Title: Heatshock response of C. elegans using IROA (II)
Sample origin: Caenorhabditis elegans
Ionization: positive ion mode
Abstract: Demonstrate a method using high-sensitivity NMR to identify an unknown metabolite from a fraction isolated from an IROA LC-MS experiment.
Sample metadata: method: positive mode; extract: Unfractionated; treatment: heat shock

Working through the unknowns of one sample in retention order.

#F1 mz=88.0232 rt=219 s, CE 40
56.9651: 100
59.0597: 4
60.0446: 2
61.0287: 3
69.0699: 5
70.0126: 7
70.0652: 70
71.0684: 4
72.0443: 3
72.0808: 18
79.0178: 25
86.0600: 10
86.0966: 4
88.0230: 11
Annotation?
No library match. Formula: undetermined. The spectrum may be mixed.

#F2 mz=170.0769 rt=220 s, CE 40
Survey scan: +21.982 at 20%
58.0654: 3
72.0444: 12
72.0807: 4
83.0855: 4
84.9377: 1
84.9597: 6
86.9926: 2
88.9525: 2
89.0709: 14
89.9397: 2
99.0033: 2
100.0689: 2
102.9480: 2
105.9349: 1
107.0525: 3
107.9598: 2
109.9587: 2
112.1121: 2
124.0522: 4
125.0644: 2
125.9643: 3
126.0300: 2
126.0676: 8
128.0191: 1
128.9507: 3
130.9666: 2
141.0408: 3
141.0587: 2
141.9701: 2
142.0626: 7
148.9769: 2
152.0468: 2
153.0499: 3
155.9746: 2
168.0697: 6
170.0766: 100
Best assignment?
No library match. Formula: undetermined. Neutral losses: NH3 to 153.0499. Low-mass fragments fit 72.0807 C4H10N+, 72.0444 C3H6NO+, 58.0654 C3H8N+.

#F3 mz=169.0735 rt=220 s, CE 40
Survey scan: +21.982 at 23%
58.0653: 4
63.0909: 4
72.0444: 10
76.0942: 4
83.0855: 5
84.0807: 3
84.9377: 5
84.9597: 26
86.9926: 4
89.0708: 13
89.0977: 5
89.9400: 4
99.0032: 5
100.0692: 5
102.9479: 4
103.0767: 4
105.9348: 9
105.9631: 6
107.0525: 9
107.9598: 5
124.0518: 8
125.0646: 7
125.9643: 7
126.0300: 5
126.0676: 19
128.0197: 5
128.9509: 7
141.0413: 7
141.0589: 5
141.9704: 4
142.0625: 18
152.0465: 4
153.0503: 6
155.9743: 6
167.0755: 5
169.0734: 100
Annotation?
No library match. Formula: undetermined. Neutral losses: HCN to 142.0625, C2H4 to 141.0413, HNCO to 126.0676, CH3NO to 124.0518. Low-mass fragments fit 89.0708 C3H9N2O+, 72.0444 C3H6NO+, 58.0653 C3H8N+.
